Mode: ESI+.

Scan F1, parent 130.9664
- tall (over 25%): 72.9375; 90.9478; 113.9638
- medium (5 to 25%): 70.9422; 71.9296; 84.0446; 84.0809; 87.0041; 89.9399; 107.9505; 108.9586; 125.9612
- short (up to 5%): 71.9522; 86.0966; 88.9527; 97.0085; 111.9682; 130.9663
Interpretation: Likely inorganic or metal-containing ion. Confidence 0.80. It comes off at 34 s.

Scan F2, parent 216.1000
- tall (over 25%): 96.0445 [C5H6NO+]; 121.0650 [C8H9O+]; 138.0913; 198.1128
- medium (5 to 25%): 152.1071; 216.1020 [precursor]
- short (up to 5%): 65.9518; 114.0376; 122.0676; 152.0707; 155.0695
Interpretation: C13H14NO2+; most likely C13H13NO2 as [M+H]+. No structure assigned. Confidence 0.85. It comes off at 40 s.

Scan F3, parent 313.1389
- tall (over 25%): 84.0809 [C5H10N+]; 84.9599; 105.1388; 178.0871 [C10H12NO2+]; 206.0819 [C11H12NO3+]; 220.9053; 223.8411; 224.0913 [C11H14NO4+]; 248.9016; 266.9109; 295.1285 [C14H19N2O5+]
Interpretation: Ion formula probably C14H21N2O6+. A better scan would help confirm this. Confidence 0.73. It comes off at 41 s.

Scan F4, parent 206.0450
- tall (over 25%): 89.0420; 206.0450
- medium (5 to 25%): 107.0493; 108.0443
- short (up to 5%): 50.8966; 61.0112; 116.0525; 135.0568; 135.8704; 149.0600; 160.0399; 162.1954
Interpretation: C10H8NO4+; most likely C10H7NO4 as [M+H]+. No structure assigned. It comes off at 37 s.

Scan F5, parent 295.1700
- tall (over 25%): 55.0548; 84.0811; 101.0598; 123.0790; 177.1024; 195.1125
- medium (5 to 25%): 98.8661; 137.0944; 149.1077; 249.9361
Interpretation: By mass alone: 149.1077 C9H13N2+, 101.0598 C5H9O2+, 84.0811 C5H10N+, 55.0548 C4H7+. No confident formula. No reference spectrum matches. It comes off at 35 s.

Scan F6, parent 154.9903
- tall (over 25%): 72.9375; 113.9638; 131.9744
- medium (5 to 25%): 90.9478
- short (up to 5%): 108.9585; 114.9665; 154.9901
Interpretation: Likely inorganic or metal-containing ion. Confidence 0.80. It comes off at 38 s.

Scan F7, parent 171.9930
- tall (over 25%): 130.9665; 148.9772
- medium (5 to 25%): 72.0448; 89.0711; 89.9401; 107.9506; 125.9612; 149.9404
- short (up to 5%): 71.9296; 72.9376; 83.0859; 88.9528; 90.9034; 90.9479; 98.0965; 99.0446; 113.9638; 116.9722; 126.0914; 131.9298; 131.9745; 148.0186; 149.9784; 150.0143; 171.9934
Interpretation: Likely inorganic or metal-containing ion. Confidence 0.80. It comes off at 39 s.

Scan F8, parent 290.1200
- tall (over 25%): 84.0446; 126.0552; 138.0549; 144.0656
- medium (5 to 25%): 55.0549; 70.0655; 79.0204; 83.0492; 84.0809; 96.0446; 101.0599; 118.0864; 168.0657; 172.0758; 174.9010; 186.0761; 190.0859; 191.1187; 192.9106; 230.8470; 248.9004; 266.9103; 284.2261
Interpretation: By mass alone: 138.0549 C7H8NO2+, 126.0552 C6H8NO2+, 118.0864 C5H12NO2+, 101.0599 C5H9O2+, 96.0446 C5H6NO+, 84.0809 C5H10N+, 84.0446 C4H6NO+, 83.0492 C5H7O+, 70.0655 C4H8N+, 55.0549 C4H7+. Formula candidates: C10H21NNaO7+ (65% of fragment height). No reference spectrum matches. It comes off at 39 s.

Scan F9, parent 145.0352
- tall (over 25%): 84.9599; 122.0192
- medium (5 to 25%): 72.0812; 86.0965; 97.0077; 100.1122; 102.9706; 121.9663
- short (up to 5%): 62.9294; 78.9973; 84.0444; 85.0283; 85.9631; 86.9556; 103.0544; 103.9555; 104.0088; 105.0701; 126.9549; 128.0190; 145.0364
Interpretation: No confident formula. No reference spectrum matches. It comes off at 42 s.

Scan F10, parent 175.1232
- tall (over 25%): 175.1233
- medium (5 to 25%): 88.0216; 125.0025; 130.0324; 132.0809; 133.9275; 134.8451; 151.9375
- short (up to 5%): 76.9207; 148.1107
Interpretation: Ion formula C11H15N2+; adduct and structure open. A better scan would help confirm this. It comes off at 42 s.

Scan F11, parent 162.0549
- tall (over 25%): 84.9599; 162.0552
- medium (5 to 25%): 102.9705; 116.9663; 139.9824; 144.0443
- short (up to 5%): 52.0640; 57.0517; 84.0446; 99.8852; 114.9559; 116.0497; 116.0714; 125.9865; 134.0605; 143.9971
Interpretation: Ion formula probably C9H8NO2+. It comes off at 38 s.

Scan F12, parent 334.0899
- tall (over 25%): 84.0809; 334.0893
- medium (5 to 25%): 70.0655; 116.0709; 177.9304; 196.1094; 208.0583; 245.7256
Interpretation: By mass alone: 116.0709 C5H10NO2+, 84.0809 C5H10N+, 70.0655 C4H8N+. Formula candidates: C11H21KNO8+ (78% of fragment height). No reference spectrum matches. It comes off at 35 s.

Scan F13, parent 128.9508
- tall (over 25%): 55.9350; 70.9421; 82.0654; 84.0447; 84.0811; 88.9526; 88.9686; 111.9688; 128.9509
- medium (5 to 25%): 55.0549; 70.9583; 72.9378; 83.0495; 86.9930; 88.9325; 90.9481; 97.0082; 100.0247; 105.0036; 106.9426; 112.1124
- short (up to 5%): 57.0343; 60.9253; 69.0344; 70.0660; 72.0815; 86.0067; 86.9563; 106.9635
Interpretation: Likely inorganic or metal-containing ion. Confidence 0.80. It comes off at 38 s.

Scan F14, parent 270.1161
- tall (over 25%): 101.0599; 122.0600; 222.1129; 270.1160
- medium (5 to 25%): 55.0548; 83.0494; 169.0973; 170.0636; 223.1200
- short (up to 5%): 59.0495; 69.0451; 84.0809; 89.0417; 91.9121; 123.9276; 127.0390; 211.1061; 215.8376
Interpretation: Ion formula probably C12H17N2O5+. What was isolated is the M+1 isotope of that ion. Confidence 0.63. It comes off at 35 s.

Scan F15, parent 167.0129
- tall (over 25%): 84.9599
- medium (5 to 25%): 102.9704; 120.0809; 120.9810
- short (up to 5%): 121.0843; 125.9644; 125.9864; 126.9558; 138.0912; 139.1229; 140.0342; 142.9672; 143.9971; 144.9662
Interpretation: Probably not a sample metabolite as such: calcium adduct ion, CaC5H7N2O2+. Confidence 0.86. It comes off at 37 s.

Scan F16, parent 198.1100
- tall (over 25%): 138.0914 [C8H12NO+]; 198.1128 [precursor]
- medium (5 to 25%): 74.0969 [C4H12N+]; 81.0339 [C5H5O+]; 100.0758 [C5H10NO+]; 152.0706 [C8H10NO2+]; 152.1070 [C9H14NO+]
- short (up to 5%): 84.0807 [C5H10N+]; 89.0420; 98.0602 [C5H8NO+]; 112.0759 [C6H10NO+]; 115.9637; 123.1330; 177.0345; 180.1022 [C10H14NO2+]
Interpretation: C10H16NO3+; most likely C10H15NO3 as [M+H]+. No structure assigned. Confidence 0.78. It comes off at 37 s.

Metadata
Species: Rattus norvegicus
Instrument: Q Exactive
Preparation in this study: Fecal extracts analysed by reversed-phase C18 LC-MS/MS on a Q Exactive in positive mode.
Sample metadata: material: feces; treatment: prebiotic diet
Data set: ONR Primary - Rat - fecal
